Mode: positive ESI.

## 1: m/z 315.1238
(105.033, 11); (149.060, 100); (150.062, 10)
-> No confident match or formula. Observed at 360 s.

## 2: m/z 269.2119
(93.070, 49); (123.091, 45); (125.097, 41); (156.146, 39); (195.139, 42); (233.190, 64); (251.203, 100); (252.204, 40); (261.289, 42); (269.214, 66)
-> Precursor loses 2 H2O to 233.190. Small ions: 93.070 C7H9+. Observed at 349 s.

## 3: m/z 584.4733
(89.058, 12); (133.087, 19) = C6H13O3+; (134.090, 5); (177.111, 8) = C8H17O4+; (221.140, 4) = C13H19NO2+•; (315.290, 5) = C19H39O3+; (371.229, 13) = C16H35O9+; (567.444, 33) = C30H63O9+; (568.448, 8); (584.474, 100) = C30H66NO9+ (precursor)
-> Likely CCCCCCCCCCCCCCOCCOCCOCCOCCOCCOCCOCCOCCO or a close isomer (C30H62O9, [M+NH4]+). (p = 0.70). Observed at 417 s.
Possible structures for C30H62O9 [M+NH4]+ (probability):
CCCCCCCCCCCCCCOCCOCCOCCOCCOCCOCCOCCOCCO (0.70)
none of these (0.30)

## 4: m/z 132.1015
(86.096, 28) = C5H12N+; (87.099, 10); (115.074, 9); (132.101, 100) = C6H14NO2+ (precursor)
-> Ion formula probably C6H14NO2+. A better scan would help confirm this. (p = 0.70). Observed at 344 s.
Possible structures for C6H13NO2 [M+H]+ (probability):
Leucine, CC(C)CC(N)C(=O)O (0.16)
none of these (0.84)

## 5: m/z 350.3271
(85.099, 7); (89.059, 10); (133.087, 11); (151.097, 63) = C6H15O4+; (152.101, 6); (230.154, 5); (256.922, 3); (333.300, 100) = C19H41O4+; (334.304, 21); (348.238, 4)
-> Tentatively 2-[2-(2-tridecoxyethoxy)ethoxy]ethanol, CCCCCCCCCCCCCOCCOCCOCCO or a related isomer (C19H40O4, [M+NH4]+). A better scan would help confirm this. (p = 0.62). Observed at 412 s.
Possible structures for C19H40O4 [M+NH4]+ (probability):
2-[2-(2-tridecoxyethoxy)ethoxy]ethanol, CCCCCCCCCCCCCOCCOCCOCCO (0.62)
none of these (0.38)

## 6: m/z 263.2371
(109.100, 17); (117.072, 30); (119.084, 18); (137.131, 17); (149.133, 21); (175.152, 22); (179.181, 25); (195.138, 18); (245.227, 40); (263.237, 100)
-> The ion is C18H31O+. A better scan would help confirm this. Observed at 374 s.

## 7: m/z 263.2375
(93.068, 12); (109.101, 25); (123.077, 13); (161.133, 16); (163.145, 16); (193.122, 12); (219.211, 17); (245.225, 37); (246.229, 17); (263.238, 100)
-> The ion is C18H31O+. Observed at 373 s.

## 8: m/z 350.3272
(89.062, 18); (99.116, 12) = C7H15+; (113.133, 10) = C8H17+; (127.153, 15); (133.087, 11); (151.096, 79) = C6H15O4+; (180.991, 8); (311.191, 8); (333.299, 100) = C19H41O4+; (334.303, 31)
-> Tentatively 2-[2-(2-tridecoxyethoxy)ethoxy]ethanol, CCCCCCCCCCCCCOCCOCCOCCO or a related isomer (C19H40O4, [M+NH4]+). Likely class: Organooxygen compounds. (p = 0.69). Observed at 408 s.
Possible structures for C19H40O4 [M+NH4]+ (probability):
2-[2-(2-tridecoxyethoxy)ethoxy]ethanol, CCCCCCCCCCCCCOCCOCCOCCO (0.69)
none of these (0.31)

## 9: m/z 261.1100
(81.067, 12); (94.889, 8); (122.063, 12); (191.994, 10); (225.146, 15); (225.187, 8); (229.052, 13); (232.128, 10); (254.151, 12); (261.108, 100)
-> Ion formula probably C13H18NaO4+. Another ion of the same compound would help confirm this. Observed at 356 s.

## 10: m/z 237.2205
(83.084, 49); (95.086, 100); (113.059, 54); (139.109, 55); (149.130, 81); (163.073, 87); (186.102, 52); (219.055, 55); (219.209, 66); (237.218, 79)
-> Precursor loses H2O to 219.209. Small ions: 95.086 C7H11+. Observed at 355 s.

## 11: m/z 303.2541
(95.084, 21); (109.100, 10); (123.116, 17) = C9H15+; (135.117, 13) = C10H15+; (193.199, 20); (211.205, 100) = C14H27O+; (212.214, 12); (229.218, 14); (285.244, 100) = C17H33O3+; (286.245, 14)
-> A weak lead: MG 14:0, C17H34O4, [M+H]+. A better scan would help confirm this. (p = 0.67). Observed at 397 s.

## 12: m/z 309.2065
(153.090, 13); (165.091, 44) = C10H13O2+; (171.100, 12); (179.106, 54) = C11H15O2+; (193.121, 39) = C12H17O2+; (194.124, 11); (291.196, 100) = C18H27O3+; (292.200, 37); (293.213, 14); (309.205, 13) = C18H29O4+ (precursor)
-> A weak lead: FA 18:4;O2, C18H28O4, [M+H]+. (p = 0.57). Observed at 353 s.

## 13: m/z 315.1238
(105.034, 11) = C7H5O+; (149.061, 100) = C9H9O2+; (150.063, 11)
-> Likely Diethylene glycol dibenzoate, O=C(OCCOCCOC(=O)c1ccccc1)c1ccccc1 or a close isomer (C18H18O5, [M+H]+). (p = 0.89). Observed at 353 s.
Possible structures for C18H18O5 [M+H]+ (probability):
Diethylene glycol dibenzoate, O=C(OCCOCCOC(=O)c1ccccc1)c1ccccc1 (0.43)
none of these (0.57)

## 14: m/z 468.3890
(85.102, 10) = C6H13+; (133.086, 43); (177.112, 21); (178.114, 9); (221.136, 10); (283.174, 19) = C12H27O7+; (451.362, 100) = C24H51O7+; (452.368, 30); (453.367, 7); (468.388, 57) = C24H54NO7+ (precursor)
-> Tentatively Hexaethylene glycol monododecyl ether, CCCCCCCCCCCCOCCOCCOCCOCCOCCOCCO or a related isomer (C24H50O7, [M+NH4]+). Likely class: Organooxygen compounds. (p = 0.66). Observed at 387 s.
Possible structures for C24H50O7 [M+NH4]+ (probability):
Hexaethylene glycol monododecyl ether, CCCCCCCCCCCCOCCOCCOCCOCCOCCOCCO (0.66)
none of these (0.34)

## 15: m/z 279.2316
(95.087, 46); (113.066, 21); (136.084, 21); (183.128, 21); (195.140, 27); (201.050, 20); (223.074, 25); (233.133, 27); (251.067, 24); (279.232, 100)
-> The ion is C18H31O2+. A better scan would help confirm this. Much of the strong signal is not assigned to this ion. Observed at 355 s.

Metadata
Sample origin: Homo sapiens
Mass spectrometer: maXis
Preparation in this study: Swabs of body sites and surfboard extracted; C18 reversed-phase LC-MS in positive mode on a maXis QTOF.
Run details: material: skin swab: Chest; method: C18 reversed phase, positive mode, maXis
Data set: Surferbiome Ireland
MassIVE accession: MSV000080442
